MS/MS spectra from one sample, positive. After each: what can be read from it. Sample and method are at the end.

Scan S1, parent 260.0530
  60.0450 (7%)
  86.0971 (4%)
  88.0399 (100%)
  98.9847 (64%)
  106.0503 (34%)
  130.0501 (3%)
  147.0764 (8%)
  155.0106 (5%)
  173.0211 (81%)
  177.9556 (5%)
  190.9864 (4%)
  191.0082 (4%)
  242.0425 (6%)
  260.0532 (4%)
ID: Tentatively glycero-3-phosphoserine, NC(COP(=O)(O)OCC(O)CO)C(=O)O (C6H14NO8P, [M+H]+). Class: Glycerophospholipids. Estimated probability 0.65. It comes off at 3.8 min.
Peaks:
- 60.0450 C2H6NO+
- 86.0971 C5H12N+
- 88.0399 C3H6NO2+
- 98.9847 H4O4P+
- 106.0503 C3H8NO3+
- 155.0106 C3H8O5P+
- 173.0211 C3H10O6P+ (loss of C3H5NO2)
- 242.0425 C6H13NO7P+ (loss of H2O)
- 260.0532 C6H15NO8P+ precursor
Possible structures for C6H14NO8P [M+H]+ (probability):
- glycero-3-phosphoserine, NC(COP(=O)(O)OCC(O)CO)C(=O)O: 65%
- NC(COP(=O)(O)OC(CO)CO)C(=O)O: 5%
- none of these: 30%

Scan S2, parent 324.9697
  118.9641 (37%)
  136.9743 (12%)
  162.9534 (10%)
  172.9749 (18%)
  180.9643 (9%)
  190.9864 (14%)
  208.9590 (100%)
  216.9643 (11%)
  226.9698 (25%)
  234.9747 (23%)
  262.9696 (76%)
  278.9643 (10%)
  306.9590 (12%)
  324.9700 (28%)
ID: Reads as inorganic or metal-containing ion. Estimated probability 0.80. It comes off at 3.8 min.

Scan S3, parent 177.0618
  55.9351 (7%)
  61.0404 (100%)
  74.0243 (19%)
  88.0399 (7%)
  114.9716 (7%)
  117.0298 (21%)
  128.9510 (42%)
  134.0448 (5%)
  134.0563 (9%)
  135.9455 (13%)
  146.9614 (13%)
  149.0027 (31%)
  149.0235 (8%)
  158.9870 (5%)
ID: Tentatively Allantoic acid, NC(=O)NC(NC(N)=O)C(=O)O (C4H8N4O4, [M+H]+). Estimated probability 0.55. It comes off at 3.8 min.
Peaks:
- 74.0243 C2H4NO2+
- 88.0399 C3H6NO2+ (loss of CH3N3O2)
- 117.0298 C3H5N2O3+ (loss of CH4N2O)
- 134.0563 C3H8N3O3+ (loss of HNCO)
Possible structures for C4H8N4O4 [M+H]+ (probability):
- Allantoic acid, NC(=O)NC(NC(N)=O)C(=O)O: 55%
- none of these: 45%

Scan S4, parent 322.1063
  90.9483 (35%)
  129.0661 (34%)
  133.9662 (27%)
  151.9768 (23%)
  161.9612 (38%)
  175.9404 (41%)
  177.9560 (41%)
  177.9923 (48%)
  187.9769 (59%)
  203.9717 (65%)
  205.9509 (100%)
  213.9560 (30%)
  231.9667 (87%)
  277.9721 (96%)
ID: Likely iron adduct ion: FeC12H26O6+. Estimated probability 0.87. It comes off at 3.8 min.

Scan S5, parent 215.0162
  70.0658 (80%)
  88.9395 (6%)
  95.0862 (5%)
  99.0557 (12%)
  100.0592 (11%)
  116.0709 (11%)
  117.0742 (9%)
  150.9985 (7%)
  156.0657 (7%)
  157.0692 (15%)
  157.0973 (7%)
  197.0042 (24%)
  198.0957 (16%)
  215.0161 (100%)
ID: No confident match or formula. It comes off at 3.8 min.

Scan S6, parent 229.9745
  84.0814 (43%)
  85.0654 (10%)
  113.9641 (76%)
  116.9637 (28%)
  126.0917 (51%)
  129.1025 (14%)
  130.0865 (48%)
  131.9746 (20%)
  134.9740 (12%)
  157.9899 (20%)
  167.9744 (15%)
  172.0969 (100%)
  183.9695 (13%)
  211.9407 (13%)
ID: Likely iron adduct ion: FeC6H8NO5+. Estimated probability 0.88. It comes off at 3.8 min.

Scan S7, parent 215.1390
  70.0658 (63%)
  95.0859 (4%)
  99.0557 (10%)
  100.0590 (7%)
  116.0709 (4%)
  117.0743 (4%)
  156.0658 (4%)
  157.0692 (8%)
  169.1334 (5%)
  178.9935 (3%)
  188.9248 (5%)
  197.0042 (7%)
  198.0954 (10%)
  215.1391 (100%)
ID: Likely formula C10H18N2O3 ([M+H]+, ion C10H19N2O3+). Class: Carboxylic acids and derivatives. Estimated probability 0.76. It comes off at 3.8 min.
Peaks:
- 70.0658 C4H8N+
- 95.0859 C7H11+
- 99.0557 C4H7N2O+
- 116.0709 C5H10NO2+ (loss of C5H9NO)
- 156.0658 C7H10NO3+ (loss of C3H9N)
- 169.1334 C9H17N2O+ (loss of CH2O2)
- 215.1391 C10H19N2O3+ precursor

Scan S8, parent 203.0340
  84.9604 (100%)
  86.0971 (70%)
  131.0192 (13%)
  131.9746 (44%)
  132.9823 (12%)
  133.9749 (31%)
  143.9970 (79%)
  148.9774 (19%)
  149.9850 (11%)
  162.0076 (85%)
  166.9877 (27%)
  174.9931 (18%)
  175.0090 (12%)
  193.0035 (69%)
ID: Likely calcium adduct ion: CaC6H10N3ONa+. Estimated probability 0.76. It comes off at 3.8 min.

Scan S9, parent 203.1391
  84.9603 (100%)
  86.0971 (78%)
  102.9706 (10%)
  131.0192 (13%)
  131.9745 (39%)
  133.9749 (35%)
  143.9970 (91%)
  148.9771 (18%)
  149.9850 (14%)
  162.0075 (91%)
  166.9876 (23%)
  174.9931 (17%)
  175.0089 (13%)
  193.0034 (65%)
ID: Ion formula probably C9H19N2O3+. This spectrum alone may not be enough to confirm it. Some main peaks are unassigned, so the spectrum may be mixed. It comes off at 3.8 min.

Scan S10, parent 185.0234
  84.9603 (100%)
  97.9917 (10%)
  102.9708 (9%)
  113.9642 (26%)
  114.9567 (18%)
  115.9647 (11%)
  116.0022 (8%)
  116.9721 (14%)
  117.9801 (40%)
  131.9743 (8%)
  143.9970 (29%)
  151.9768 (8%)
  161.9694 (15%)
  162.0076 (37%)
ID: Reads as inorganic or metal-containing ion. Estimated probability 0.80. It comes off at 3.8 min.

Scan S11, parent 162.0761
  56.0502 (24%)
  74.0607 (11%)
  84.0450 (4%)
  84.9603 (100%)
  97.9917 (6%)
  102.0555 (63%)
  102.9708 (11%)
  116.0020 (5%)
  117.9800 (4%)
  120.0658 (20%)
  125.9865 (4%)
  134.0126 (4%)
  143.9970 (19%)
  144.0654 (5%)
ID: Likely formula C6H11NO4 ([M+H]+, ion C6H12NO4+). It comes off at 3.8 min.

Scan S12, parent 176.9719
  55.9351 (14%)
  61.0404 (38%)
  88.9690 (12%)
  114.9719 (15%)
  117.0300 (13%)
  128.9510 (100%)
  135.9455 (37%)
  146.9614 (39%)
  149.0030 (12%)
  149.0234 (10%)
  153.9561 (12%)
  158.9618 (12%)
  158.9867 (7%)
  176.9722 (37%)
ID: Reads as inorganic or metal-containing ion. Estimated probability 0.80. It comes off at 3.8 min.

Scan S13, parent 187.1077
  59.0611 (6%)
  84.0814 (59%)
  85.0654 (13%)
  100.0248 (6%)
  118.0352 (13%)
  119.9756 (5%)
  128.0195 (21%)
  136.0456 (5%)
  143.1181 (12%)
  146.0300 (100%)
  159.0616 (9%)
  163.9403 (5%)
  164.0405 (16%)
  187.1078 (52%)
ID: Ion formula probably C8H15N2O3+. This spectrum alone may not be enough to confirm it. Some main peaks are unassigned, so the spectrum may be mixed. It comes off at 3.8 min.

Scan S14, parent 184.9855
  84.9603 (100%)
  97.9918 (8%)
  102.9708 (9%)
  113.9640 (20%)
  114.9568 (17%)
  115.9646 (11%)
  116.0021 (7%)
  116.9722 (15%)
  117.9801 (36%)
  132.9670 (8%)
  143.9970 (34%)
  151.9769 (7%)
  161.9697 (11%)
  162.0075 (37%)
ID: Reads as inorganic or metal-containing ion. Estimated probability 0.80. It comes off at 3.8 min.

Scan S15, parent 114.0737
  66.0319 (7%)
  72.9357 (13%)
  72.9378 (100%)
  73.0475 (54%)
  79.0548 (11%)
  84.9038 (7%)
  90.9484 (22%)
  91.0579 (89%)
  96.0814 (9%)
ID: Unassigned. It comes off at 3.9 min.

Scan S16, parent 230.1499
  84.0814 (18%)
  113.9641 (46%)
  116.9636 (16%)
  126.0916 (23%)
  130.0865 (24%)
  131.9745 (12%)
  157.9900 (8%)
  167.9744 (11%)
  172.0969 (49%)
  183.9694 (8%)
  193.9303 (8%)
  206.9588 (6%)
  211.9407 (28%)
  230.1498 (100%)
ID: Likely formula C10H19N3O3 ([M+H]+, ion C10H20N3O3+). It comes off at 3.9 min.

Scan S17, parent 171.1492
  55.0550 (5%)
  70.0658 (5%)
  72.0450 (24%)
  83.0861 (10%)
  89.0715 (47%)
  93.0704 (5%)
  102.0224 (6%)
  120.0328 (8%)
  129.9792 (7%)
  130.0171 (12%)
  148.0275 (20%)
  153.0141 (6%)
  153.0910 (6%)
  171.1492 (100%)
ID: Likely formula C9H18N2O ([M+H]+, ion C9H19N2O+). Estimated probability 0.90. It comes off at 3.9 min.
Peaks:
- 55.0550 C4H7+
- 70.0658 C4H8N+
- 72.0450 C3H6NO+ (loss of C6H13N)
- 83.0861 C6H11+ (loss of C3H8N2O)
- 89.0715 C3H9N2O+ (loss of C6H10)
- 93.0704 C7H9+ (loss of C2H10N2O)
- 171.1492 C9H19N2O+ precursor

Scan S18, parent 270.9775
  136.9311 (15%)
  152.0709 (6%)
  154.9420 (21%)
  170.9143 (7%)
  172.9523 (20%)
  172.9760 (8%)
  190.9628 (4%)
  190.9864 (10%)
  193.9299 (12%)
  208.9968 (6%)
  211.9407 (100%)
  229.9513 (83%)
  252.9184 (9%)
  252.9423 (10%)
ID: Reads as inorganic or metal-containing ion. Estimated probability 0.80. It comes off at 3.9 min.

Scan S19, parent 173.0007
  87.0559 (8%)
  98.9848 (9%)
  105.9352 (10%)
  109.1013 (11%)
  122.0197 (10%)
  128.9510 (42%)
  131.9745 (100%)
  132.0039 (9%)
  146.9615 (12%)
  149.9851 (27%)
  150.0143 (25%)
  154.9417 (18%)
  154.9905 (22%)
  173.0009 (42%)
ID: Reads as inorganic or metal-containing ion. Estimated probability 0.80. It comes off at 3.9 min.

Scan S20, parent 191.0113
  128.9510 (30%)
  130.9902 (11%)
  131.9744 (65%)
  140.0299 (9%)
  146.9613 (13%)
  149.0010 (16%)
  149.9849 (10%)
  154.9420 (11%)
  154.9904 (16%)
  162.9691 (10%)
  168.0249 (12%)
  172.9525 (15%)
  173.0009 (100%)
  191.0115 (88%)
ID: Reads as inorganic or metal-containing ion. Estimated probability 0.80. It comes off at 3.9 min.

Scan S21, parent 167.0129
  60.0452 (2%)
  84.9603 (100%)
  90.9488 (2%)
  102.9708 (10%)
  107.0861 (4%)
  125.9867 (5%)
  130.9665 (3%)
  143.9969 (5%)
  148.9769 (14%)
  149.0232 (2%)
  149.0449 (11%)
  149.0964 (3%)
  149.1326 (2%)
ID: Likely calcium adduct ion: CaC5H7N2O2+. Estimated probability 0.51. It comes off at 3.9 min.

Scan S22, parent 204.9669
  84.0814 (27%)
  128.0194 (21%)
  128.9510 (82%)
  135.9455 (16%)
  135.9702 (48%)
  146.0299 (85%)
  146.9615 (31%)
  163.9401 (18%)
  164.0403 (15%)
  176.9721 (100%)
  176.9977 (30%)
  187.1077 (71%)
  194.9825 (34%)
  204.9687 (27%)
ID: Reads as inorganic or metal-containing ion. Estimated probability 0.80. It comes off at 3.9 min.

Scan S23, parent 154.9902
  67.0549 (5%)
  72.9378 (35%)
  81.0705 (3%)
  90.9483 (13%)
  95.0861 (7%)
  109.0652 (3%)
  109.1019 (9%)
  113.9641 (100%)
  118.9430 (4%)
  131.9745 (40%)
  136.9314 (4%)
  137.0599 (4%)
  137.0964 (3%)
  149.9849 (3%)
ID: Reads as inorganic or metal-containing ion. Estimated probability 0.80. It comes off at 3.9 min.

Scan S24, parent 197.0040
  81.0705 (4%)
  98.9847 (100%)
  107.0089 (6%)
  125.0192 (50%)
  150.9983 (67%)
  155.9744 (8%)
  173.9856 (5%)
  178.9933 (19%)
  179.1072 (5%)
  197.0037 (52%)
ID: Losses from the precursor: H2O to 178.9933, CH2O2 to 150.9983. Candidate ion formulas, none certain: C6H10ClO3S+, score 0.08. It comes off at 3.9 min.

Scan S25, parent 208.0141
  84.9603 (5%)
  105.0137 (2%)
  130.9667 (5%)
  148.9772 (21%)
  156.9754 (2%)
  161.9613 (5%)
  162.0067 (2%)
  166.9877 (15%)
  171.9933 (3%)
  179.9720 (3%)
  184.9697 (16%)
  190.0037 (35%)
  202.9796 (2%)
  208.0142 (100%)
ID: Reads as inorganic or metal-containing ion. Estimated probability 0.80. It comes off at 3.9 min.

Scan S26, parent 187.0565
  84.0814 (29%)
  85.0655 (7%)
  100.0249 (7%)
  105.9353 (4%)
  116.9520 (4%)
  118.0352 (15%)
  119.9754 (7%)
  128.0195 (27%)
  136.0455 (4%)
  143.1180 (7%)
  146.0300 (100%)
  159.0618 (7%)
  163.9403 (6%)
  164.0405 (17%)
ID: Likely magnesium adduct ion: MgC5H11N2O4+. A better scan would help confirm this. Estimated probability 0.77. It comes off at 3.9 min.

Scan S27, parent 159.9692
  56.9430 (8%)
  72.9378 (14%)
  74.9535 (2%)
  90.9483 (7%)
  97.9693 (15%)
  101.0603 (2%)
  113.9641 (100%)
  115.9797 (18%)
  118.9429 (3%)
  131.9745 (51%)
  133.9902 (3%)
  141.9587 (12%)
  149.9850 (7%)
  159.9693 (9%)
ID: Reads as inorganic or metal-containing ion. Estimated probability 0.80. It comes off at 3.9 min.

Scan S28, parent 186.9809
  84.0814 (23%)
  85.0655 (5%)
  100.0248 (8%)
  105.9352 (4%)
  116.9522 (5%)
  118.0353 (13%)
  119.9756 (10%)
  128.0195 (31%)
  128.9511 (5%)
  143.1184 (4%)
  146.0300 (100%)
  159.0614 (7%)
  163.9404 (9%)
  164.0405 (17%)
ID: No confident match or formula. It comes off at 3.9 min.

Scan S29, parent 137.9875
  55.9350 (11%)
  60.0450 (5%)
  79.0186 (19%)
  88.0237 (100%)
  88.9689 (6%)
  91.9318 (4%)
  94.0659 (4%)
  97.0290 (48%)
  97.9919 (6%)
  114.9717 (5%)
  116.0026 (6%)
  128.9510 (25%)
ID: Reads as inorganic or metal-containing ion. A better scan would help confirm this. Estimated probability 0.78. It comes off at 3.9 min.

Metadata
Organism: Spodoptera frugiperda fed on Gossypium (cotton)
Instrument: Q Exactive
Preparation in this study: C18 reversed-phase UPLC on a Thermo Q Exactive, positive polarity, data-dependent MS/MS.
Material: larval midgut content
Method: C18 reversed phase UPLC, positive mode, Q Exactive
Project: Massive Cotton pos gutcontent faeces
Repository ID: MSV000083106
